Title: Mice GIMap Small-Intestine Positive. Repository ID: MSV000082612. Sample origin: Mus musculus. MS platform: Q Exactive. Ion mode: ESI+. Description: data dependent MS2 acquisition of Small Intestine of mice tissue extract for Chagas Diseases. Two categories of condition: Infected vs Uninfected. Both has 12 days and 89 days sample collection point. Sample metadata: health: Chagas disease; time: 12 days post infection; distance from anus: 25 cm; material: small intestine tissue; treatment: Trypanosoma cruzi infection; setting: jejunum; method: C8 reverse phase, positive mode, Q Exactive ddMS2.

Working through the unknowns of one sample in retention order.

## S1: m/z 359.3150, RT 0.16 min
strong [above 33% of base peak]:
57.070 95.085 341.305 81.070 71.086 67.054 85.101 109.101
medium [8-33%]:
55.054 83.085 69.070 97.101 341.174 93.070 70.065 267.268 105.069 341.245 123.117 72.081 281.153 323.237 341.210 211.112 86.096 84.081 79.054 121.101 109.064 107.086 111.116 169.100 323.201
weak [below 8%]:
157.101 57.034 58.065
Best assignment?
Losses from the precursor: H2O to 341.305. By mass alone: 157.101 C12H13+, 123.117 C9H15+, 121.101 C9H13+, 111.116 C8H15+, 109.101 C8H13+, 109.064 C7H9O+, 107.086 C8H11+, 105.069 C8H9+, 97.101 C7H13+, 95.085 C7H11+, 93.070 C7H9+, 86.096 C5H12N+, 85.101 C6H13+, 84.081 C5H10N+, 83.085 C6H11+, 81.070 C6H9+, 79.054 C6H7+, 72.081 C4H10N+, 71.086 C5H11+, 70.065 C4H8N+, 69.070 C5H9+, 67.054 C5H7+, 58.065 C3H8N+, 57.070 C4H9+, 57.034 C3H5O+, 55.054 C4H7+. Often a marker: 70.065 (proline immonium); isomers are possible. No confident formula. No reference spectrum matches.

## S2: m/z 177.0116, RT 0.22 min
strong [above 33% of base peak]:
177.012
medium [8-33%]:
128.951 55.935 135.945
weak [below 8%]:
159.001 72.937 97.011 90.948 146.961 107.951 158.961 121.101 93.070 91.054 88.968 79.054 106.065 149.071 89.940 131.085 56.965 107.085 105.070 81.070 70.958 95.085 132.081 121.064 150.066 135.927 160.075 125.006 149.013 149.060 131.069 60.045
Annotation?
The ion is C8H5N2OS+. May be an in-source fragment.

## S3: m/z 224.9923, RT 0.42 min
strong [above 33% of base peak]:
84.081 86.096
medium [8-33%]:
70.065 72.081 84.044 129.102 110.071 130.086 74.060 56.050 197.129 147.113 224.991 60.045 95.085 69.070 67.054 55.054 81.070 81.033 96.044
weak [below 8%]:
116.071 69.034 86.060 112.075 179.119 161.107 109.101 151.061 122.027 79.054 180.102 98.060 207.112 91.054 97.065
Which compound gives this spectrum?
By mass alone: 60.045 C2H6NO+. No confident formula. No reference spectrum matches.

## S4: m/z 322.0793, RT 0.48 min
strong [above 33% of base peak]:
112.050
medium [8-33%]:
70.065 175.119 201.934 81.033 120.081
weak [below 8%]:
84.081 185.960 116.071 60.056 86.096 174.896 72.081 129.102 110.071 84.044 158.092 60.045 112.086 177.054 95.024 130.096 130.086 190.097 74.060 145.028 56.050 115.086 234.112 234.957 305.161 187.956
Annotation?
By mass alone: 120.081 C8H10N+, 116.071 C5H10NO2+, 112.050 C4H6N3O+, 84.081 C5H10N+, 81.033 C5H5O+, 70.065 C4H8N+. Often a marker: 70.065 (proline immonium); isomers are possible. Candidate ion formulas, none certain: C10H17N3O7P+ 0.27. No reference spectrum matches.

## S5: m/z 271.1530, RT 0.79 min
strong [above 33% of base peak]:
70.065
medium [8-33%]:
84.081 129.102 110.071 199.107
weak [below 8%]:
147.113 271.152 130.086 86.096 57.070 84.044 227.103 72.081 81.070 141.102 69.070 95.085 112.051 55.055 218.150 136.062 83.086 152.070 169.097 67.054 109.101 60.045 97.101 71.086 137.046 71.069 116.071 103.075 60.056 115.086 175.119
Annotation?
By mass alone: 147.113 C6H15N2O2+, 129.102 C6H13N2O+, 110.071 C5H8N3+, 86.096 C5H12N+, 84.081 C5H10N+, 84.044 C4H6NO+, 70.065 C4H8N+, 57.070 C4H9+. Often a marker: 84.081 (lysine or pipecolate immonium), 70.065 (proline immonium); isomers are possible. No confident formula. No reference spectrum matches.

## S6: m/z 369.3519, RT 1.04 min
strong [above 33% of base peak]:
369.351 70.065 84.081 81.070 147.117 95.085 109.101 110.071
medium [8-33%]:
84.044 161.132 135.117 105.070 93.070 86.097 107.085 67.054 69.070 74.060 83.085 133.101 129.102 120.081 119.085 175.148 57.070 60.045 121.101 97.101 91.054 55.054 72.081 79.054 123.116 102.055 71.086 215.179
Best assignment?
By mass alone: 161.132 C12H17+, 147.117 C11H15+, 135.117 C10H15+, 133.101 C10H13+, 129.102 C6H13N2O+, 123.116 C9H15+, 121.101 C9H13+, 120.081 C8H10N+, 119.085 C9H11+, 110.071 C5H8N3+, 109.101 C8H13+, 107.085 C8H11+, 105.070 C8H9+, 102.055 C4H8NO2+, 97.101 C7H13+, 95.085 C7H11+, 93.070 C7H9+, 91.054 C7H7+, 86.097 C5H12N+, 84.081 C5H10N+, 84.044 C4H6NO+, 83.085 C6H11+, 81.070 C6H9+, 79.054 C6H7+, 74.060 C3H8NO+, 72.081 C4H10N+, 71.086 C5H11+, 70.065 C4H8N+, 69.070 C5H9+, 67.054 C5H7+, 60.045 C2H6NO+, 57.070 C4H9+, 55.054 C4H7+. Often a marker: 120.081 (phenylalanine immonium), 110.071 (histidine immonium), 91.054 (benzyl or tropylium); isomers are possible. No confident formula. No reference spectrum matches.

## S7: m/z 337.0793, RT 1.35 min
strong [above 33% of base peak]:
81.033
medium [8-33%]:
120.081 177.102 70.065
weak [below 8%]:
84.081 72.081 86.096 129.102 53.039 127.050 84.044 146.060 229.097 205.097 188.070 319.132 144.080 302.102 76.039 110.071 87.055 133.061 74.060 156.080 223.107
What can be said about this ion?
Tentatively COP(=O)(O)OC1CC(n2cc(C)c(=O)[nH]c2=O)OC1CO (C11H17N2O8P, [M+H]+). (p = 0.51).
Candidates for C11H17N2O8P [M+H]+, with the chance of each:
COP(=O)(O)OC1CC(n2cc(C)c(=O)[nH]c2=O)OC1CO (0.51)
Cc1cn(C2CC(O)C(C)(OCP(=O)(O)O)O2)c(=O)[nH]c1=O (0.06)
COP(=O)(O)OCC1OC(n2cc(C)c(=O)[nH]c2=O)CC1O (0.05)
other (0.38)
Assigned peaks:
70.065 C4H8N+
72.081 C4H10N+
81.033 C5H5O+
84.081 C5H10N+
86.096 C5H12N+
120.081 C8H10N+
177.102 C10H13N2O+

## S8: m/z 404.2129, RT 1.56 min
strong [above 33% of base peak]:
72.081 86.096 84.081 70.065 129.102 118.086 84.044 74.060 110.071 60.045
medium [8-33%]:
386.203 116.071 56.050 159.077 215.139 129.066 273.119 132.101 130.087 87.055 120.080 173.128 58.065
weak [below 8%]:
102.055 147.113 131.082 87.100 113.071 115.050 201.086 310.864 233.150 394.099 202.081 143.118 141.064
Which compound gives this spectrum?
Tentative composition C16H30N5O7+. (p = 0.69).
Assigned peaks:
56.050 C3H6N+
58.065 C3H8N+
60.045 C2H6NO+
70.065 C4H8N+
72.081 C4H10N+
74.060 C3H8NO+
84.044 C4H6NO+
84.081 C5H10N+
86.096 C5H12N+
87.055 C3H7N2O+
102.055 C4H8NO2+
110.071 C5H8N3+
113.071 C5H9N2O+
115.050 C4H7N2O2+
116.071 C5H10NO2+
118.086 C5H12NO2+
120.080 C8H10N+
129.066 C5H9N2O2+
129.102 C6H13N2O+
130.087 C6H12NO2+
131.082 C5H11N2O2+
132.101 C6H14NO2+
143.118 C7H15N2O+
147.113 C6H15N2O2+
159.077 C6H11N2O3+
173.128 C8H17N2O2+
201.086 C8H13N2O4+
202.081 C7H12N3O4+
215.139 C10H19N2O3+
233.150 C10H21N2O4+
273.119 C10H17N4O5+
386.203 C16H28N5O6+ (H2O lost)

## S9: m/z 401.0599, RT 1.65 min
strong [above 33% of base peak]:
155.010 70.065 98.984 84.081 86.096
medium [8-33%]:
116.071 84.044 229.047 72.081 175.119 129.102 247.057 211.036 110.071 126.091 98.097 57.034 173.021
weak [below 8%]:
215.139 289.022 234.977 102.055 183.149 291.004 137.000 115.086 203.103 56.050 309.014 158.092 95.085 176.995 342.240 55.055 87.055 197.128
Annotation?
By mass alone: 129.102 C6H13N2O+, 126.091 C7H12NO+, 116.071 C5H10NO2+, 110.071 C5H8N3+, 102.055 C4H8NO2+, 98.097 C6H12N+, 86.096 C5H12N+, 84.081 C5H10N+, 84.044 C4H6NO+, 72.081 C4H10N+, 70.065 C4H8N+, 57.034 C3H5O+. Often a marker: 86.096 (leucine or isoleucine immonium), 84.081 (lysine or pipecolate immonium), 84.044 (glutamate or glutamine fragment); isomers are possible. Candidate ion formulas, none certain: C12H14N6O8P+ 0.11. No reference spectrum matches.

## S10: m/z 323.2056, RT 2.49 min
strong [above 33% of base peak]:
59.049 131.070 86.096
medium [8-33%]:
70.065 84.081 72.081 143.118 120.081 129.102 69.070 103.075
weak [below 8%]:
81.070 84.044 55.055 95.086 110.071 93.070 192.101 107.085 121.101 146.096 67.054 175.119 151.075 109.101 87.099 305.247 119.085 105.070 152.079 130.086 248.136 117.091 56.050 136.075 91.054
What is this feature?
By mass alone: 143.118 C7H15N2O+, 131.070 C6H11O3+, 129.102 C6H13N2O+, 120.081 C8H10N+, 110.071 C5H8N3+, 103.075 C5H11O2+, 95.086 C7H11+, 93.070 C7H9+, 86.096 C5H12N+, 84.081 C5H10N+, 84.044 C4H6NO+, 81.070 C6H9+, 72.081 C4H10N+, 70.065 C4H8N+, 69.070 C5H9+, 59.049 C3H7O+, 55.055 C4H7+. Often a marker: 86.096 (leucine or isoleucine immonium), 84.081 (lysine or pipecolate immonium), 70.065 (proline immonium); isomers are possible. No confident formula. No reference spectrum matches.

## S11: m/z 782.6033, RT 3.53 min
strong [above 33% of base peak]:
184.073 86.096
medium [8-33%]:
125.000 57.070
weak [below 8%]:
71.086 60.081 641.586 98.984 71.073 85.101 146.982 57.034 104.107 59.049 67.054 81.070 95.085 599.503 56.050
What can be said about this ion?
Tentative composition C45H85NO7P+. This ion alone may not settle the call. (p = 0.64).
Assigned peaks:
57.070 C4H9+
60.081 C3H10N+
71.086 C5H11+
85.101 C6H13+
86.096 C5H12N+
98.984 H4O4P+
125.000 C2H6O4P+
184.073 C5H15NO4P+
641.586 C43H77O3+

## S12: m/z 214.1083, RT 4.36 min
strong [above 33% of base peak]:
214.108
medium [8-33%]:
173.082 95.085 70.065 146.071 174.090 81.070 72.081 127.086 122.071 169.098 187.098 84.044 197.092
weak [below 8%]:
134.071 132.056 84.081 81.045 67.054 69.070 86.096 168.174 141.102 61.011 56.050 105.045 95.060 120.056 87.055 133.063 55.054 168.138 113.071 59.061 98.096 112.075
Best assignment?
Tentative composition C11H12N5+. (p = 0.71).
Assigned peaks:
55.054 C4H7+
56.050 C3H6N+
59.061 C2H7N2+
67.054 C5H7+
69.070 C5H9+
70.065 C4H8N+
81.045 C4H5N2+
81.070 C6H9+
95.060 C5H7N2+
105.045 C6H5N2+
120.056 C6H6N3+ (C5H6N2 lost)
122.071 C6H8N3+ (C5H4N2 lost)
132.056 C7H6N3+ (C4H6N2 lost)
133.063 C7H7N3+•
134.071 C7H8N3+ (C4H4N2 lost)
146.071 C8H8N3+ (C3H4N2 lost)
173.082 C9H9N4+ (C2H3N lost)
174.090 C9H10N4+•
187.098 C10H11N4+ (HCN lost)
214.108 C11H12N5+ (precursor)

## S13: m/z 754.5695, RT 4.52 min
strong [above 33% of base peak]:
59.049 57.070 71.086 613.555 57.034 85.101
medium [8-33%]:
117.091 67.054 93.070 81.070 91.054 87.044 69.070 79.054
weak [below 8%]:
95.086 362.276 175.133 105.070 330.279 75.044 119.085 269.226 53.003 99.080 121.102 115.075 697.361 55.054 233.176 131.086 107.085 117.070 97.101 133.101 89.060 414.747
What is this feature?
Tentative composition C43H81NO7P+. (p = 0.86).
Assigned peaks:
53.003 C3HO+
57.034 C3H5O+
57.070 C4H9+
59.049 C3H7O+
67.054 C5H7+
69.070 C5H9+
71.086 C5H11+
75.044 C3H7O2+
79.054 C6H7+
81.070 C6H9+
85.101 C6H13+
87.044 C4H7O2+
91.054 C7H7+
93.070 C7H9+
95.086 C7H11+
99.080 C6H11O+
105.070 C8H9+
117.091 C6H13O2+
119.085 C9H11+
175.133 C9H19O3+
269.226 C20H29+
330.279 C22H36NO+
613.555 C41H73O3+

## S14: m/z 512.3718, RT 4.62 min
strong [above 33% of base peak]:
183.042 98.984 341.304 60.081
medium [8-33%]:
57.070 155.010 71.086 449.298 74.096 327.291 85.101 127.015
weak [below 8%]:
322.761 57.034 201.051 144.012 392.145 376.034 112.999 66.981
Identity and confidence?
Tentative composition C25H55NO7P+. (p = 0.66).
Assigned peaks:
57.034 C3H5O+
57.070 C4H9+
71.086 C5H11+
85.101 C6H13+
98.984 H4O4P+
112.999 CH6O4P+
127.015 C2H8O4P+
155.010 C3H8O5P+
183.042 C5H12O5P+
201.051 C5H14O6P+
341.304 C21H41O3+

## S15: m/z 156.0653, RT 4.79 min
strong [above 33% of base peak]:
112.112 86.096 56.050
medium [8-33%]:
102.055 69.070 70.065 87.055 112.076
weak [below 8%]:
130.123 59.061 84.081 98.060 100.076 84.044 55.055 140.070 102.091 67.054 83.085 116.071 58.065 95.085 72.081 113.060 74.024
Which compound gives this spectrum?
Tentative composition C7H10NO3+. Some main peaks are unassigned, so the spectrum may be mixed.
